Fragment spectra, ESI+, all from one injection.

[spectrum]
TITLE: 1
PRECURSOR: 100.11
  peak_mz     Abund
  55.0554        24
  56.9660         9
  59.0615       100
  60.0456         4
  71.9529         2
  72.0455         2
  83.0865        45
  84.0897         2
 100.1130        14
Not annotated. RT 885 s.

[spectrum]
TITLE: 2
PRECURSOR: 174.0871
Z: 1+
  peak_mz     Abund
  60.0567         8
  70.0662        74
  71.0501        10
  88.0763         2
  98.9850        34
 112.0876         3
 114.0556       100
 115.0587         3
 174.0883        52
By mass alone: 114.0556 C5H8NO2+, 71.0501 C4H7O+, 70.0662 C4H8N+. RT 885 s.

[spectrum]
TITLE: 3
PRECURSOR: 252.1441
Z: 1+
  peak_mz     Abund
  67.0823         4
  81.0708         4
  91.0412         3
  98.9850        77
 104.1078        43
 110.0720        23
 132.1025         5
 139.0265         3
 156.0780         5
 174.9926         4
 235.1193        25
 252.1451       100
By mass alone: 132.1025 C6H14NO2+, 104.1078 C5H14NO+, 81.0708 C6H9+. RT 889 s.

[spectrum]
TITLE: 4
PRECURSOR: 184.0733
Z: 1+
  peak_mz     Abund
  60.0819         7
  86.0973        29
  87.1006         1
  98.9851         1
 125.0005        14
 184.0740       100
By mass alone: 86.0973 C5H12N+, 60.0819 C3H10N+. RT 892 s.

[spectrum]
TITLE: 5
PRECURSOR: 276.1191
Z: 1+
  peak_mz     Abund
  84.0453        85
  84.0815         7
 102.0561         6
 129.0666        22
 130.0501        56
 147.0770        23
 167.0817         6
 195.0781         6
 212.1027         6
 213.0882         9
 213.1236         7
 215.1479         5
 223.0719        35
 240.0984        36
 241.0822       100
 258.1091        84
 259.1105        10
By mass alone: 147.0770 C5H11N2O3+, 130.0501 C5H8NO3+, 129.0666 C5H9N2O2+, 102.0561 C4H8NO2+, 84.0815 C5H10N+, 84.0453 C4H6NO+. RT 894 s.

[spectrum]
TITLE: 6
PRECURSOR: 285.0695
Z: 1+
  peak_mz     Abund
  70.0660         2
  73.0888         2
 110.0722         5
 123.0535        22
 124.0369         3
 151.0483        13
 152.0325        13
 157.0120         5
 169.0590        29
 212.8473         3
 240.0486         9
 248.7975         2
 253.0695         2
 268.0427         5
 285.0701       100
By mass alone: 70.0660 C4H8N+. RT 896 s.

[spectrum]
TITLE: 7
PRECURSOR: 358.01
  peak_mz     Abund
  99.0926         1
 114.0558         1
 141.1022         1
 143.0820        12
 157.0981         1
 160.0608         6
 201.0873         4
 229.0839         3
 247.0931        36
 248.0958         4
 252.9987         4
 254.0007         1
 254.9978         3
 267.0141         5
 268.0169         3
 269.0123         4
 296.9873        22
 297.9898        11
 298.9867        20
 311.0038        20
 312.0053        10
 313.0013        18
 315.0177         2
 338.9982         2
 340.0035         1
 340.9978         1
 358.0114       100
By mass alone: 143.0820 C6H11N2O2+. RT 900 s.

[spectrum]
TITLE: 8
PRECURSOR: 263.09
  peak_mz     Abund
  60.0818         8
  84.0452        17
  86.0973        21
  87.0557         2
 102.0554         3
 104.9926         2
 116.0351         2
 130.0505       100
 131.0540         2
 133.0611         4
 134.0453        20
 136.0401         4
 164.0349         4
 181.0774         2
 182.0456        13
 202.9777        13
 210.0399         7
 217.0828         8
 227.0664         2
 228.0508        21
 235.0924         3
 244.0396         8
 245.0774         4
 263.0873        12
By mass alone: 130.0505 C5H8NO3+, 86.0973 C5H12N+, 84.0452 C4H6NO+, 60.0818 C3H10N+. RT 901 s.

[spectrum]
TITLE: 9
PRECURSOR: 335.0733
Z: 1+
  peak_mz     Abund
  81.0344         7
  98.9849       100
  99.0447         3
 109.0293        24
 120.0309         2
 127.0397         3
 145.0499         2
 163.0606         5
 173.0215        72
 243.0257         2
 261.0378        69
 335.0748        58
By mass alone: 109.0293 C6H5O2+, 81.0344 C5H5O+. RT 901 s.

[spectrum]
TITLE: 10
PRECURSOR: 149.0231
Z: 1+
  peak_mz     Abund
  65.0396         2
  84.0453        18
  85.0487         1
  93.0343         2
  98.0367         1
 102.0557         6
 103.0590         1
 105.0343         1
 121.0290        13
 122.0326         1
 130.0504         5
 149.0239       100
By mass alone: 102.0557 C4H8NO2+, 93.0343 C6H5O+, 84.0453 C4H6NO+, 65.0396 C5H5+. RT 902 s.

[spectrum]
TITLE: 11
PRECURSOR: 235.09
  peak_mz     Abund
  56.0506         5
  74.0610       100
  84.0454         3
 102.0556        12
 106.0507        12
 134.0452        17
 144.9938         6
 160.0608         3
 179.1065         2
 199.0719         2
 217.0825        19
By mass alone: 106.0507 C3H8NO3+, 74.0610 C3H8NO+. RT 903 s.

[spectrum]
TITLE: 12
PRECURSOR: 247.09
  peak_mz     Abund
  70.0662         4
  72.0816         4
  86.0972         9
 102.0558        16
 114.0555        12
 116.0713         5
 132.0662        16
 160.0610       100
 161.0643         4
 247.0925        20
By mass alone: 132.0662 C5H10NO3+, 102.0558 C4H8NO2+. RT 905 s.

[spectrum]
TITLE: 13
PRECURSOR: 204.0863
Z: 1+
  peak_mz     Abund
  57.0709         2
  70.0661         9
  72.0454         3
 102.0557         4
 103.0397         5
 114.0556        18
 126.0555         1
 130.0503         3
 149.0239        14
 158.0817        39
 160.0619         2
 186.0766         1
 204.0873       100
By mass alone: 130.0503 C5H8NO3+, 114.0556 C5H8NO2+, 103.0397 C4H7O3+, 102.0557 C4H8NO2+, 72.0454 C3H6NO+, 70.0661 C4H8N+. RT 905 s.

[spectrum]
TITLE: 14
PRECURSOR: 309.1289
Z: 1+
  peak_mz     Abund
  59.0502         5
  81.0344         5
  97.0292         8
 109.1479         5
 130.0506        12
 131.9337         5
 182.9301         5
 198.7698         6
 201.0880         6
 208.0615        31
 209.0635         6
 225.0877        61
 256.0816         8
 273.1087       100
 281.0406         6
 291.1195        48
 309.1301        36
By mass alone: 130.0506 C5H8NO3+, 97.0292 C5H5O2+. RT 906 s.

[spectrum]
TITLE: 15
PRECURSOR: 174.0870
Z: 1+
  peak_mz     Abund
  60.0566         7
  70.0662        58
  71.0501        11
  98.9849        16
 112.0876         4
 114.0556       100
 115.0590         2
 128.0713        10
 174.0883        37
By mass alone: 128.0713 C6H10NO2+, 114.0556 C5H8NO2+, 71.0501 C4H7O+, 70.0662 C4H8N+. RT 906 s.

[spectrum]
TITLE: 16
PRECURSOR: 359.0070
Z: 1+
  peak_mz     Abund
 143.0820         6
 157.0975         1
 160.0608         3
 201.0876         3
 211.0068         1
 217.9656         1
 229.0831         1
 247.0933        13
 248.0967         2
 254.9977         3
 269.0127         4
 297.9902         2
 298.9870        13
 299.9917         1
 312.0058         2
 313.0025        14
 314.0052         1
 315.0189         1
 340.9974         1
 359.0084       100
By mass alone: 143.0820 C6H11N2O2+. RT 907 s.

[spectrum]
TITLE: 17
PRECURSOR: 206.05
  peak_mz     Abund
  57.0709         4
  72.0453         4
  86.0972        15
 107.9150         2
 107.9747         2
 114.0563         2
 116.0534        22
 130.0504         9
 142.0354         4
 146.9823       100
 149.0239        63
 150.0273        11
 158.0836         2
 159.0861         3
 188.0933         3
By mass alone: 130.0504 C5H8NO3+, 86.0972 C5H12N+. RT 908 s.

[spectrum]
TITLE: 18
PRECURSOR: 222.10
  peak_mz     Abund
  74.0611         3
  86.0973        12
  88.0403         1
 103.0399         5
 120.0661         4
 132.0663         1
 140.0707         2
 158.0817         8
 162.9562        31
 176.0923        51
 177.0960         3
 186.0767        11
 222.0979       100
By mass alone: 103.0399 C4H7O3+, 86.0973 C5H12N+, 74.0611 C3H8NO+. RT 909 s.

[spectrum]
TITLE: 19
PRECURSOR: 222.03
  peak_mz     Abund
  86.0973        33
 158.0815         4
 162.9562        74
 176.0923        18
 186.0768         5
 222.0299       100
No annotation. RT 909 s.

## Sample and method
Acquired on: Q Exactive
Preparation in this study: Spent medium analysed by LC-MS/MS on a Q Exactive in positive mode.
Method: Q Exactive, positive mode, LC-MS/MS
Run type: medium control
Material: spent medium
Treatment: no bacteria (control)
Title: Avena isolates exudates uptake
